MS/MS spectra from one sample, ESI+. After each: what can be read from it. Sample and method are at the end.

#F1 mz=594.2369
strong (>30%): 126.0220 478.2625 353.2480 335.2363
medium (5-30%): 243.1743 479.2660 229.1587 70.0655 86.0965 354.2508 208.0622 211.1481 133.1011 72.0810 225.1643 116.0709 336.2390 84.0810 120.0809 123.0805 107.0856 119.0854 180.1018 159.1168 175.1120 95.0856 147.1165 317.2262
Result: Ion C26H44NO10S2+, likely [M+H]+ of C26H43NO10S2; structure open. Class: Steroids and steroid derivatives. Confidence 0.89. Retention 2.9 min.
Candidates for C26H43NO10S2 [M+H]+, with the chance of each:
- CC(CCC(=O)NCCS(=O)(=O)O)C1CCC2C3C(OS(=O)(=O)O)CC4CC(=O)CCC4(C)C3CC(O)C12C (in silico): 0.08
- CC(CCC(=O)NCCS(=O)(=O)O)C1CCC2C3C(O)C=C4CC(OS(=O)(=O)O)CCC4(C)C3CC(O)C12C: 0.07
- CC(CCC(=O)NCCS(=O)(=O)O)C1CCC2C3C(O)CC4CC(=O)CCC4(C)C3CC(OS(=O)(=O)O)C12C (in silico): 0.06
- not listed: 0.79
Peaks:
- 353.2480 C24H33O2+
- 335.2363 C24H31O+
- 317.2262 C24H29+
- 243.1743 C17H23O+
- 229.1587 C16H21O+
- 225.1643 C17H21+
- 211.1481 C16H19+
- 180.1018 C10H14NO2+
- 175.1120 C12H15O+
- 159.1168 C12H15+
- 147.1165 C11H15+
- 126.0220 C2H8NO3S+
- 123.0805 C8H11O+
- 120.0809 C8H10N+
- 119.0854 C9H11+
- 116.0709 C5H10NO2+
- 107.0856 C8H11+
- 95.0856 C7H11+
- 86.0965 C5H12N+
- 84.0810 C5H10N+
- 72.0810 C4H10N+
- 70.0655 C4H8N+

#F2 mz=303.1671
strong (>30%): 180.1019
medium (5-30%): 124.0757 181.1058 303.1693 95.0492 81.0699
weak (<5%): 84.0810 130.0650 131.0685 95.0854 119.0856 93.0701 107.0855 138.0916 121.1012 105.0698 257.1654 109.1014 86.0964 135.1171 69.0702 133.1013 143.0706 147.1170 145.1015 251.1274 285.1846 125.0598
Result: Formula candidates: C12H23N4O5+ (97% of fragment height). By mass alone: 81.0699 C6H9+. Retention 2.9 min.

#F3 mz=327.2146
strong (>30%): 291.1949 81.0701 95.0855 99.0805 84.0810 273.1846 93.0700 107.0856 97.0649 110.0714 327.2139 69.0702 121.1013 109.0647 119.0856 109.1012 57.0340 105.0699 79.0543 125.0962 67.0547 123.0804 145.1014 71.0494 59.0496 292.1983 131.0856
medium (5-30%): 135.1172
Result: Mass differences fit 2 H2O to 291.1949, 3 H2O to 273.1846. By mass alone: 145.1014 C11H13+, 135.1172 C10H15+, 131.0856 C10H11+, 119.0856 C9H11+, 109.1012 C8H13+, 107.0856 C8H11+, 105.0699 C8H9+, 95.0855 C7H11+, 93.0700 C7H9+, 84.0810 C5H10N+, 81.0701 C6H9+, 79.0543 C6H7+, 69.0702 C5H9+, 67.0547 C5H7+, 59.0496 C3H7O+, 57.0340 C3H5O+. Retention 2.9 min.

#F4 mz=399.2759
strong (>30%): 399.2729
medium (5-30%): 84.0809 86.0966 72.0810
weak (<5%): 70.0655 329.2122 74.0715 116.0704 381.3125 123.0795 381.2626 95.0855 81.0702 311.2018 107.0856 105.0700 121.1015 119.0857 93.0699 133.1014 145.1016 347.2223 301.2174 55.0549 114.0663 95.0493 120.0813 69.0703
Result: Formula candidates: C23H35N4O2+ (89% of fragment height). Top candidate: [M+H]+ of C23H34N4O2. Under C23H35N4O2+: fragment formulas: 381.2626 C23H33N4O+, 347.2223 C22H27N4+, 311.2018 C21H27O2+, 301.2174 C20H29O2+, 145.1016 C11H13+, 123.0795 C8H11O+, 120.0813 C8H10N+, 119.0857 C9H11+, 116.0704 C5H10NO2+, 114.0663 C4H8N3O+, 107.0856 C8H11+, 105.0700 C8H9+, 95.0855 C7H11+, 95.0493 C6H7O+, 93.0699 C7H9+, 86.0966 C5H12N+, 84.0809 C5H10N+, 81.0702 C6H9+, 72.0810 C4H10N+, 70.0655 C4H8N+, 69.0703 C5H9+, 55.0549 C4H7+. Retention 2.9 min.

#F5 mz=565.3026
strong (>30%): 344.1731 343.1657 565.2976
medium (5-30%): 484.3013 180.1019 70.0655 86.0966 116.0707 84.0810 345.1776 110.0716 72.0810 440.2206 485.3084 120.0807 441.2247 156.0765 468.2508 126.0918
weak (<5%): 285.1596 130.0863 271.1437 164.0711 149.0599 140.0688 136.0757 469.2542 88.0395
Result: By mass alone: 126.0918 C7H12NO+, 120.0807 C8H10N+, 116.0707 C5H10NO2+, 86.0966 C5H12N+, 84.0810 C5H10N+, 72.0810 C4H10N+, 70.0655 C4H8N+. Retention 2.9 min.

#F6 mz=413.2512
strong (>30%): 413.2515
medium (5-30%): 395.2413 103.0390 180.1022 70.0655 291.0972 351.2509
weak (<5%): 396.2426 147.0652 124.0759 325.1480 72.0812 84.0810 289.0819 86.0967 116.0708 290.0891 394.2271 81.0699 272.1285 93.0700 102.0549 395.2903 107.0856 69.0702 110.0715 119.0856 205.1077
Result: Mass differences fit H2O to 395.2413. By mass alone: 119.0856 C9H11+, 116.0708 C5H10NO2+, 107.0856 C8H11+, 103.0390 C4H7O3+, 102.0549 C4H8NO2+, 93.0700 C7H9+, 86.0967 C5H12N+, 84.0810 C5H10N+, 81.0699 C6H9+, 72.0812 C4H10N+, 70.0655 C4H8N+, 69.0702 C5H9+. Retention 2.9 min.

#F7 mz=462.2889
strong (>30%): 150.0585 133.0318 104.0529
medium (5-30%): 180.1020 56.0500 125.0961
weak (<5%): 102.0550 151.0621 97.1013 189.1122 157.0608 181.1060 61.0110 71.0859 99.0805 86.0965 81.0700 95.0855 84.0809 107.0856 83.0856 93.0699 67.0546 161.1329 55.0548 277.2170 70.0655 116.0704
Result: Tentative composition C23H44NO6S+. Confidence 0.72. Retention 2.9 min.
Peaks:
- 189.1122 C9H17O4+
- 180.1020 C10H14NO2+
- 150.0585 C5H12NO2S+
- 133.0318 C5H9O2S+
- 125.0961 C8H13O+
- 104.0529 C4H10NS+
- 102.0550 C4H8NO2+
- 97.1013 C7H13+
- 56.0500 C3H6N+

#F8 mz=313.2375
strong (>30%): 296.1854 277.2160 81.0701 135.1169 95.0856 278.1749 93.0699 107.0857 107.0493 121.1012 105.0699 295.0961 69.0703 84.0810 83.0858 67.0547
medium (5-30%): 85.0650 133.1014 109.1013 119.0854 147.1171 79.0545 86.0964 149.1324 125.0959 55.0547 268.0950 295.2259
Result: Mass differences fit H2O to 295.2259, 2 H2O to 277.2160. By mass alone: 149.1324 C11H17+, 135.1169 C10H15+, 109.1013 C8H13+, 107.0857 C8H11+, 105.0699 C8H9+, 95.0856 C7H11+, 93.0699 C7H9+, 86.0964 C5H12N+, 84.0810 C5H10N+, 83.0858 C6H11+, 81.0701 C6H9+, 79.0545 C6H7+, 69.0703 C5H9+, 67.0547 C5H7+, 55.0547 C4H7+. Retention 2.9 min.

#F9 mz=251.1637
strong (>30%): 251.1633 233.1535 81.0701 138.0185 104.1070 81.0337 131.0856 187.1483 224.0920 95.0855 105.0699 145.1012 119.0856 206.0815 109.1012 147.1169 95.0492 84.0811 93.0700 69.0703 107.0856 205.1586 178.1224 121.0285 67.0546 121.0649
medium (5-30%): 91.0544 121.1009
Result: Mass differences fit H2O to 233.1535, CH2O2 to 205.1586, CH2O2 + H2O to 187.1483. By mass alone: 147.1169 C11H15+, 145.1012 C11H13+, 131.0856 C10H11+, 119.0856 C9H11+, 109.1012 C8H13+, 107.0856 C8H11+, 105.0699 C8H9+, 104.1070 C5H14NO+, 95.0855 C7H11+, 93.0700 C7H9+, 91.0544 C7H7+, 84.0811 C5H10N+, 81.0701 C6H9+, 69.0703 C5H9+, 67.0546 C5H7+. Retention 3.0 min.

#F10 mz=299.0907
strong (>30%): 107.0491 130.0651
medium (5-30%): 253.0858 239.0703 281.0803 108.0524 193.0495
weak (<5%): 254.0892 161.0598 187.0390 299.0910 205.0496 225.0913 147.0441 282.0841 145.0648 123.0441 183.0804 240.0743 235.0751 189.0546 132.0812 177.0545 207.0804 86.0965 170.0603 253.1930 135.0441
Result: Ion C17H15O5+, likely [M+H]+ of C17H14O5; structure open. Confidence 0.90. Retention 3.0 min.
Candidates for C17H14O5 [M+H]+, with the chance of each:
- O=C1C=C(c2ccc(O)cc2O)C(Cc2ccc(O)cc2)O1: 0.50
- Eutypoid D, O=C1OCC(Cc2ccc(O)cc2)=C1c1cc(O)cc(O)c1: 0.04
- O=C(O)C=C1c2ccc(O)cc2OC1Cc1ccc(O)cc1: 0.04
- not listed: 0.42
Peaks:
- 299.0910 precursor
- 281.0803 C17H13O4+ loss of H2O
- 253.0858 C16H13O3+ loss of CH2O2
- 239.0703 C15H11O3+ loss of C2H4O2
- 193.0495 C10H9O4+
- 107.0491 C7H7O+

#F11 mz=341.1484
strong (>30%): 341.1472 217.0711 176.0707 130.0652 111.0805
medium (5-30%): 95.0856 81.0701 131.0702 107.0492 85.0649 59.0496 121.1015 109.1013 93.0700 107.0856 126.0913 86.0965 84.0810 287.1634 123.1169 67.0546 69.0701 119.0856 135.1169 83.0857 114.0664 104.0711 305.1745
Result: Tentative composition C19H21N2O4+. Another ion of the same compound would help confirm this. Confidence 0.78. Retention 3.0 min.
Peaks:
- 341.1472 precursor
- 176.0707 C10H10NO2+
- 135.1169 C10H15+
- 130.0652 C9H8N+
- 126.0913 C7H12NO+
- 123.1169 C9H15+
- 119.0856 C9H11+
- 111.0805 C7H11O+
- 109.1013 C8H13+
- 107.0856 C8H11+
- 107.0492 C7H7O+
- 104.0711 C4H10NO2+
- 95.0856 C7H11+
- 93.0700 C7H9+
- 86.0965 C5H12N+
- 85.0649 C5H9O+
- 84.0810 C5H10N+
- 83.0857 C6H11+
- 81.0701 C6H9+
- 69.0701 C5H9+
- 67.0546 C5H7+
- 59.0496 C3H7O+

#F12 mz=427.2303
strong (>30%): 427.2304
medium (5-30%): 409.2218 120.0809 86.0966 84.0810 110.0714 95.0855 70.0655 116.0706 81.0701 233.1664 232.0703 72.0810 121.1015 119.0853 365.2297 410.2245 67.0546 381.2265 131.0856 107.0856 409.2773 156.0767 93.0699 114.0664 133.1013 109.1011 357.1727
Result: Mass differences fit H2O to 409.2218, CH2O2 to 381.2265. By mass alone: 131.0856 C10H11+, 120.0809 C8H10N+, 119.0853 C9H11+, 116.0706 C5H10NO2+, 109.1011 C8H13+, 107.0856 C8H11+, 95.0855 C7H11+, 93.0699 C7H9+, 86.0966 C5H12N+, 84.0810 C5H10N+, 81.0701 C6H9+, 72.0810 C4H10N+, 70.0655 C4H8N+, 67.0546 C5H7+. Retention 3.0 min.

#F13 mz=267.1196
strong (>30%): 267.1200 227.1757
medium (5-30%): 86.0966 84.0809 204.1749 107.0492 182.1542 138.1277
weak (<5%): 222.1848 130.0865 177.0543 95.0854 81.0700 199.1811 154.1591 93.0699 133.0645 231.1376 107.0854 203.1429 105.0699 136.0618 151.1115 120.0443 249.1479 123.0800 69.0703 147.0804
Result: By mass alone: 130.0865 C6H12NO2+, 107.0854 C8H11+, 105.0699 C8H9+, 95.0854 C7H11+, 93.0699 C7H9+, 81.0700 C6H9+. Retention 3.0 min.

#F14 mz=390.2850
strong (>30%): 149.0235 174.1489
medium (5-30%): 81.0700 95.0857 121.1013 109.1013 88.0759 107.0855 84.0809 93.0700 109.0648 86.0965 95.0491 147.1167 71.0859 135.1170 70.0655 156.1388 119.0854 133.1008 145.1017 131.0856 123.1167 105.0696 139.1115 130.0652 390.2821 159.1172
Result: Tentative composition C20H40NO6+. This scan alone may not settle the call. Confidence 0.76. Retention 3.0 min.
Peaks:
- 390.2821 precursor
- 174.1489 C9H20NO2+
- 159.1172 C12H15+
- 156.1388 C9H18NO+
- 149.0235 C8H5O3+
- 147.1167 C11H15+
- 145.1017 C11H13+
- 139.1115 C9H15O+
- 135.1170 C10H15+
- 131.0856 C10H11+
- 123.1167 C9H15+
- 119.0854 C9H11+
- 109.1013 C8H13+
- 109.0648 C7H9O+
- 107.0855 C8H11+
- 105.0696 C8H9+
- 95.0857 C7H11+
- 95.0491 C6H7O+
- 93.0700 C7H9+
- 81.0700 C6H9+
- 71.0859 C5H11+

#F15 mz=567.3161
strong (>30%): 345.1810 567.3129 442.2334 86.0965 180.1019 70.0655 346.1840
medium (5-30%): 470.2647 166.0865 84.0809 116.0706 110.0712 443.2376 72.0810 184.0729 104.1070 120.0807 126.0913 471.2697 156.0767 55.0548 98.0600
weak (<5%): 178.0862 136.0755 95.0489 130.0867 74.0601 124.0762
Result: By mass alone: 120.0807 C8H10N+, 116.0706 C5H10NO2+, 104.1070 C5H14NO+, 86.0965 C5H12N+, 84.0809 C5H10N+, 72.0810 C4H10N+, 70.0655 C4H8N+, 55.0548 C4H7+. Retention 3.0 min.

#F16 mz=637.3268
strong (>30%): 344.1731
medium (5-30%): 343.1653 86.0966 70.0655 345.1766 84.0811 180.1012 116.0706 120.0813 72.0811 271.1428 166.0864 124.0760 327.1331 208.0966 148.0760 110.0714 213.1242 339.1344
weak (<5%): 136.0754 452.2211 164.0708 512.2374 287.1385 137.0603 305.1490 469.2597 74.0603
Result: By mass alone: 124.0760 C7H10NO+, 120.0813 C8H10N+, 116.0706 C5H10NO2+, 86.0966 C5H12N+, 84.0811 C5H10N+, 72.0811 C4H10N+, 70.0655 C4H8N+. Retention 3.0 min.

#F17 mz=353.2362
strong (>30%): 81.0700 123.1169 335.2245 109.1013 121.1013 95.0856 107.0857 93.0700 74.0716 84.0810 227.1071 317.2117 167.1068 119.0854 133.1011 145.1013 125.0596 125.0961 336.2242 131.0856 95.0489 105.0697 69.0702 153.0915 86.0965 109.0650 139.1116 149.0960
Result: Mass differences fit H2O to 335.2245. By mass alone: 145.1013 C11H13+, 131.0856 C10H11+, 123.1169 C9H15+, 119.0854 C9H11+, 109.1013 C8H13+, 107.0857 C8H11+, 105.0697 C8H9+, 95.0856 C7H11+, 93.0700 C7H9+, 86.0965 C5H12N+, 84.0810 C5H10N+, 81.0700 C6H9+, 74.0716 C2H8N3+, 69.0702 C5H9+. Retention 3.0 min.

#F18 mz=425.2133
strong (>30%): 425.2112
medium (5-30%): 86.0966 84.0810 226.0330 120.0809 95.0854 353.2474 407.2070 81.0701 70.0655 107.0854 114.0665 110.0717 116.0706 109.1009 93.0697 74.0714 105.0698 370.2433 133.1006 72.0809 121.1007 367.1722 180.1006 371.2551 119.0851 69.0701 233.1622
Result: By mass alone: 120.0809 C8H10N+, 119.0851 C9H11+, 116.0706 C5H10NO2+, 109.1009 C8H13+, 107.0854 C8H11+, 105.0698 C8H9+, 95.0854 C7H11+, 93.0697 C7H9+, 86.0966 C5H12N+, 84.0810 C5H10N+, 81.0701 C6H9+, 74.0714 C2H8N3+, 72.0809 C4H10N+, 70.0655 C4H8N+, 69.0701 C5H9+. Retention 3.0 min.

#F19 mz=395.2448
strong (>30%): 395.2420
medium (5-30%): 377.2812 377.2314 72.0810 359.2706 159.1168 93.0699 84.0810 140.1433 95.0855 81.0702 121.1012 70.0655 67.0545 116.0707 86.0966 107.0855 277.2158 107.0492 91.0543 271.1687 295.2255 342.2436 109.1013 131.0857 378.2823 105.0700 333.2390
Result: By mass alone: 159.1168 C12H15+, 140.1433 C9H18N+, 131.0857 C10H11+, 116.0707 C5H10NO2+, 109.1013 C8H13+, 107.0855 C8H11+, 105.0700 C8H9+, 95.0855 C7H11+, 93.0699 C7H9+, 91.0543 C7H7+, 86.0966 C5H12N+, 84.0810 C5H10N+, 81.0702 C6H9+, 72.0810 C4H10N+, 70.0655 C4H8N+, 67.0545 C5H7+. Retention 3.0 min.

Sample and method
Sample origin: Mus musculus
Instrument: Q Exactive
Study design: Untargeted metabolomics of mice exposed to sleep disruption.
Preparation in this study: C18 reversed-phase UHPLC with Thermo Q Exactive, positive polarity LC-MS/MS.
Run details: treatment: sleep disruption (group not specified); strain: C57BL/6N; method: C18 reversed-phase UHPLC, positive mode, Q Exactive
Project: ONR MouseStudy
Keywords: Sleep disruption
